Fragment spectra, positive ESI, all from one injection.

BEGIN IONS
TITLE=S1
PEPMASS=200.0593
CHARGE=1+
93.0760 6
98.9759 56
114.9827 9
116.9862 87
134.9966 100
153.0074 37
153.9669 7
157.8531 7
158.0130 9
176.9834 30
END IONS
Likely calcium adduct ion: CaC8H13N2Na+. Observed at 0.7 min.

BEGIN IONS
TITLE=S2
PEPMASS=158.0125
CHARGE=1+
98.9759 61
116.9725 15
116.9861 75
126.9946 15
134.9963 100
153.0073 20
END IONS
Likely inorganic or metal-containing ion. Observed at 0.7 min.

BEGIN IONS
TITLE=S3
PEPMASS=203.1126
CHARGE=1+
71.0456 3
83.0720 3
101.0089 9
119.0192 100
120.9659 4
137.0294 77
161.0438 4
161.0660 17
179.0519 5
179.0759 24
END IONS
Likely magnesium adduct ion: MgC8H19O4+. Observed at 0.7 min.

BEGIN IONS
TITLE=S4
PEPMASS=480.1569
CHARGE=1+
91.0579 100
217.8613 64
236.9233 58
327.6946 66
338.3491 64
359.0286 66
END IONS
Likely siloxane background ion. A better scan would help confirm this. Observed at 0.7 min.

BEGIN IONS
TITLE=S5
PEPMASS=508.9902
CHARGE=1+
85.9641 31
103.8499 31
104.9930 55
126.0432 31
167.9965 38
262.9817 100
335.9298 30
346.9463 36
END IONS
Likely inorganic or metal-containing ion. Observed at 0.7 min.

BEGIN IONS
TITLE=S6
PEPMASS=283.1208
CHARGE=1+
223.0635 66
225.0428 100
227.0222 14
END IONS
Likely siloxane background ion. Observed at 0.7 min.

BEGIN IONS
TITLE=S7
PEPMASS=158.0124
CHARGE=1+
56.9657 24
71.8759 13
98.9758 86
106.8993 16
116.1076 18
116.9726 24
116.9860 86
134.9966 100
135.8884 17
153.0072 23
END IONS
Likely inorganic or metal-containing ion. Observed at 0.8 min.

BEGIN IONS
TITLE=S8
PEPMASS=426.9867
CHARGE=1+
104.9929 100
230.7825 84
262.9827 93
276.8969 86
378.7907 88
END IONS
Likely inorganic or metal-containing ion. Observed at 0.8 min.

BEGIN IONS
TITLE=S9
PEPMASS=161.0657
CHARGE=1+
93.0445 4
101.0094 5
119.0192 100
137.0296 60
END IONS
Likely magnesium adduct ion: MgC5H13O4+. Observed at 0.8 min.

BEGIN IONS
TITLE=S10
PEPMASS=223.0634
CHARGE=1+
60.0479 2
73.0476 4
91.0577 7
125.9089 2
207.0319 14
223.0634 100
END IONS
Likely siloxane background ion. A better scan would help confirm this. Observed at 0.7 min.

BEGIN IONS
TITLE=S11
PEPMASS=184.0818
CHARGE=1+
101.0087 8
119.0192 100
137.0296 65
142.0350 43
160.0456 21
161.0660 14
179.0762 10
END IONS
Likely magnesium adduct ion: MgC7H14NO3+. Observed at 0.9 min.

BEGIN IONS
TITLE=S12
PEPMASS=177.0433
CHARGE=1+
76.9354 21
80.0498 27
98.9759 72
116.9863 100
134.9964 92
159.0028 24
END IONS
Likely calcium adduct ion: CaC5H13O4+. The spectrum may be mixed. Observed at 0.9 min.

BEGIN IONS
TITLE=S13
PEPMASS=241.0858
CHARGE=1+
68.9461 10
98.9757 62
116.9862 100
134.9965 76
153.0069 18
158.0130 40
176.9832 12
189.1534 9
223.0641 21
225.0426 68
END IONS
Likely calcium adduct ion: CaC9H17N2O3+. The spectrum may be mixed. Observed at 0.8 min.

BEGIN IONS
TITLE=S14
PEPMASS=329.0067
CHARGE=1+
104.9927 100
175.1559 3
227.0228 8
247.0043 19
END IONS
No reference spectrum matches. Candidate ion formulas, none certain: C9H12N2NaO6P2+ (score 0.09, explains 74%). Observed at 0.7 min.

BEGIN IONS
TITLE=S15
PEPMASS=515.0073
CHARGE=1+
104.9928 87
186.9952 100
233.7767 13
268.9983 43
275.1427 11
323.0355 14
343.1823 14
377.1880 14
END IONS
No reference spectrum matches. Candidate ion formulas, none certain: C18H15N2O12S2+ (score 0.09, explains 67%). Observed at 0.7 min.

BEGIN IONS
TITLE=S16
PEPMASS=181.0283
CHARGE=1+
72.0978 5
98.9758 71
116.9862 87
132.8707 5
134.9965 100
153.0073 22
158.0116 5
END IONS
Likely calcium adduct ion: CaC6H9N2O2+. Observed at 0.7 min.

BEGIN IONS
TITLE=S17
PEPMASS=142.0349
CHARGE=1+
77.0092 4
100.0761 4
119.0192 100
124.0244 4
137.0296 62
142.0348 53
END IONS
Likely magnesium adduct ion: MgC4H8NO3+. Observed at 0.7 min.

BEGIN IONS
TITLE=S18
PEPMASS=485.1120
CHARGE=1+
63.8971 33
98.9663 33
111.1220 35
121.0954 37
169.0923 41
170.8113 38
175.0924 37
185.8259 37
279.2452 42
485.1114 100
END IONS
Composition C23H21F3N2NaO3S+; not identified further. This ion alone may not settle the call. Some main peaks are unassigned, so the spectrum may be mixed. Observed at 0.7 min.

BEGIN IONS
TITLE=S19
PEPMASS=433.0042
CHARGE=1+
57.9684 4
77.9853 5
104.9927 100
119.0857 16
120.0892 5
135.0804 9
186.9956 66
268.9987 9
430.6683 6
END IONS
Likely salt cluster ion: C10H15O10Na6+. Observed at 0.7 min.

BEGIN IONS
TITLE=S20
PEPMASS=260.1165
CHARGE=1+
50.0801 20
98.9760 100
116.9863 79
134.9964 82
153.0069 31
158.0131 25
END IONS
Likely calcium adduct ion: CaC10H22NO4+. Observed at 0.8 min.

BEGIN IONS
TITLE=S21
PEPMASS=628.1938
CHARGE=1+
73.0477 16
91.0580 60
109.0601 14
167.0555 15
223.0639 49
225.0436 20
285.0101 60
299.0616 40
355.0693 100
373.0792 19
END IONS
Likely siloxane background ion. Observed at 0.7 min.

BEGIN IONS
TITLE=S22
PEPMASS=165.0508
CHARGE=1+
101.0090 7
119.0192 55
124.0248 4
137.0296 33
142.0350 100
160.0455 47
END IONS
Likely magnesium adduct ion: MgC6H9N2O2+. Observed at 0.8 min.

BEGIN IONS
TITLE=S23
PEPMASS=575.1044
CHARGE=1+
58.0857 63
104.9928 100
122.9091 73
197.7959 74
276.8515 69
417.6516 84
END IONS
Likely inorganic or metal-containing ion. Observed at 0.8 min.

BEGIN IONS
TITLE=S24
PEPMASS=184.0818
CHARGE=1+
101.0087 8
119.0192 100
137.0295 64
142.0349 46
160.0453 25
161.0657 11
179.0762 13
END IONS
Likely magnesium adduct ion: MgC7H14NO3+. Observed at 0.7 min.

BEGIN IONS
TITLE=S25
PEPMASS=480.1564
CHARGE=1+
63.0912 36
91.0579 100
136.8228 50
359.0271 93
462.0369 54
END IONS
Likely siloxane background ion. A better scan would help confirm this. Observed at 0.8 min.

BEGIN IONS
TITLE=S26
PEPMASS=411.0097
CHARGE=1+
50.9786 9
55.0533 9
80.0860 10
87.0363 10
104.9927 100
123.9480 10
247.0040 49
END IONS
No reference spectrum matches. Candidate ion formulas, none certain: C10H13N4O10P2+ (score 0.43, explains 72%). Observed at 0.7 min.

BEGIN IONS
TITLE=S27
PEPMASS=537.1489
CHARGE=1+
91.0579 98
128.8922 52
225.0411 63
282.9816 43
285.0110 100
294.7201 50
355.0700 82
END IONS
Likely siloxane background ion. A better scan would help confirm this. Observed at 0.8 min.

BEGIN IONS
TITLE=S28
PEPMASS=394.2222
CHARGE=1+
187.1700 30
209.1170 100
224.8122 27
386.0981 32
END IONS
Tentative composition C21H32NO6+. Observed at 0.8 min.
Possible structures for C21H28O6 [M+NH4]+ (probability): Bisphenol A bis(2,3-dihydroxypropyl) ether, CC(C)(c1ccc(OCC(O)CO)cc1)c1ccc(OCC(O)CO)cc1: 24%; other: 76%

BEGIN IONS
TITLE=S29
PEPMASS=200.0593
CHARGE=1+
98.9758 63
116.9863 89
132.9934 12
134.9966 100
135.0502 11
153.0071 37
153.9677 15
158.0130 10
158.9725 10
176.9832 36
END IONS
Likely calcium adduct ion: CaC8H13N2Na+. Observed at 0.8 min.

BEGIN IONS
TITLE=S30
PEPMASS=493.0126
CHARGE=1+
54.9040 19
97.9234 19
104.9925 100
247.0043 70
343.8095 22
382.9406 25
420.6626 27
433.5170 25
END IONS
Likely inorganic or metal-containing ion. Observed at 0.7 min.

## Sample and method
Organism: Homo sapiens
Mass spectrometer: Thermo Scientific Q Exactive Orbitrap
Treatment: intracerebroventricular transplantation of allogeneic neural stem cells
Time: run-in start (before transplantation)
Clinical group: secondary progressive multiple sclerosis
Method: lipidomics positive mode
Material: cerebrospinal fluid
Sample metadata: time group: START
Project: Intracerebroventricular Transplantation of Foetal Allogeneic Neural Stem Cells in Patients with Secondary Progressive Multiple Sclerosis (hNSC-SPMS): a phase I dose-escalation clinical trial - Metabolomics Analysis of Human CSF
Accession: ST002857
